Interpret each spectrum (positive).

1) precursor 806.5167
strong (>30%): 806.5154 [C48H69N3NaO6+ (precursor)]
medium (5-30%): 370.1776 588.3469
weak (<5%): 152.0081 [C3H3N3NaO3+] 184.0752 219.1764 241.1588
-> [M+Na]+ of C48H69N3O6; a weak lead is CC(C)Cc1cc(Cn2c(=O)n(Cc3cc(CC(C)C)c(O)c(C(C)(C)C)c3)c(=O)n(Cc3cc(CC(C)C)c(O)c(C(C)(C)C)c3)c2=O)cc(C(C)(C)C)c1O or something close to it. Likely class: Benzene and substituted derivatives. Observed at 46.5 min.
Structure candidates for C48H69N3O6 [M+Na]+, most likely first: 0.30 Irganox 3114, CC(C)(C)c1cc(Cn2c(=O)n(Cc3cc(C(C)(C)C)c(O)c(C(C)(C)C)c3)c(=O)n(Cc3cc(C(C)(C)C)c(O)c(C(C)(C)C)c3)c2=O)cc(C(C)(C)C)c1O | 0.03 CC(C)Cc1cc(Cn2c(=O)n(Cc3cc(CC(C)C)c(O)c(C(C)(C)C)c3)c(=O)n(Cc3cc(CC(C)C)c(O)c(C(C)(C)C)c3)c2=O)cc(C(C)(C)C)c1O | 0.67 other

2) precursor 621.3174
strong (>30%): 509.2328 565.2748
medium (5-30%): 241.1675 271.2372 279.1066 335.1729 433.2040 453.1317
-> Composition C33H51O7P2+; not identified further. A better scan would help confirm this. Much of the strong signal is not assigned to this ion. Observed at 47.7 min.

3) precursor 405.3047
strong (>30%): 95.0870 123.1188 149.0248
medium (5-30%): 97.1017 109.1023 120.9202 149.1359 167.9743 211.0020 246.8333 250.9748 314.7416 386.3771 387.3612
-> By mass alone: 123.1188 C9H15+, 97.1017 C7H13+, 95.0870 C7H11+. No formula scored well. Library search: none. Observed at 46.7 min.

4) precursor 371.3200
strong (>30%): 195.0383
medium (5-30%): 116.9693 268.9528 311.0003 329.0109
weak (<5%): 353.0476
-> Tentative composition C22H43O4+. A better scan would help confirm this. Much of the strong signal is not assigned to this ion. Observed at 46.9 min.

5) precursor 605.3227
strong (>30%): 271.2385 279.1535 335.1834 [C19H28O3P+] 549.3265 [C31H51O4P2+ (C2O2 lost)]
medium (5-30%): 159.0561 215.1513 223.0455 241.1062 [C19H13+] 243.2083 297.1304 353.2292 [C20H34O3P+] 399.2087 493.2495
weak (<5%): 437.1819
-> [M+H]+ of C33H50O6P2, probably Bis (2,4-di-tert-butylphenyl) pentaerythritol diphosphite, CC(C)(C)c1ccc(OP2OCC3(CO2)COP(Oc2ccc(C(C)(C)C)cc2C(C)(C)C)OC3)c(C(C)(C)C)c1. Likely class: Benzene and substituted derivatives. A better scan would help confirm this. Observed at 47.7 min.
Structure candidates for C33H50O6P2 [M+H]+, most likely first: 0.73 Bis (2,4-di-tert-butylphenyl) pentaerythritol diphosphite, CC(C)(C)c1ccc(OP2OCC3(CO2)COP(Oc2ccc(C(C)(C)C)cc2C(C)(C)C)OC3)c(C(C)(C)C)c1 | 0.27 other

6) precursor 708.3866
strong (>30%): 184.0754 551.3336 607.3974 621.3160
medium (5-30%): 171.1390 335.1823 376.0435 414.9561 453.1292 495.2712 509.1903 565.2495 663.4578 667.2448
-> Formula candidates: C33H58NO15+ (score 0.20, explains 72%). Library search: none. Observed at 47.6 min.

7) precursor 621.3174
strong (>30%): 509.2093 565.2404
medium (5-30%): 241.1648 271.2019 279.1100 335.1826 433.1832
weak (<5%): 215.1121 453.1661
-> Composition C33H51O7P2+; not identified further. A better scan would help confirm this. Much of the strong signal is not assigned to this ion. Observed at 46.6 min.

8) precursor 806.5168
strong (>30%): 806.5163 [C48H69N3NaO6+ (precursor)]
medium (5-30%): 370.1778 588.3475
weak (<5%): 152.0083 [C3H3N3NaO3+] 184.0754 219.1765 241.1591
-> [M+Na]+ of C48H69N3O6; a weak lead is CC(C)Cc1cc(Cn2c(=O)n(Cc3cc(CC(C)C)c(O)c(C(C)(C)C)c3)c(=O)n(Cc3cc(CC(C)C)c(O)c(C(C)(C)C)c3)c2=O)cc(C(C)(C)C)c1O or something close to it. Likely class: Benzene and substituted derivatives. Observed at 47.6 min.
Structure candidates for C48H69N3O6 [M+Na]+, most likely first: 0.30 Irganox 3114, CC(C)(C)c1cc(Cn2c(=O)n(Cc3cc(C(C)(C)C)c(O)c(C(C)(C)C)c3)c(=O)n(Cc3cc(C(C)(C)C)c(O)c(C(C)(C)C)c3)c2=O)cc(C(C)(C)C)c1O | 0.03 CC(C)Cc1cc(Cn2c(=O)n(Cc3cc(CC(C)C)c(O)c(C(C)(C)C)c3)c(=O)n(Cc3cc(CC(C)C)c(O)c(C(C)(C)C)c3)c2=O)cc(C(C)(C)C)c1O | 0.67 other

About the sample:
Sample origin: Mus musculus
MS platform: LTQ Orbitrap Velos
Study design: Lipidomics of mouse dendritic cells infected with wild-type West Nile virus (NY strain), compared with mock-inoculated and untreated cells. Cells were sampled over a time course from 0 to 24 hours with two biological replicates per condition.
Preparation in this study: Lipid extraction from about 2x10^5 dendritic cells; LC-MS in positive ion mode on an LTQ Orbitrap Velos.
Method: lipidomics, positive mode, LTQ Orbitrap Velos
Time: 8 h
Material: dendritic cells
Treatment: mock inoculum
Data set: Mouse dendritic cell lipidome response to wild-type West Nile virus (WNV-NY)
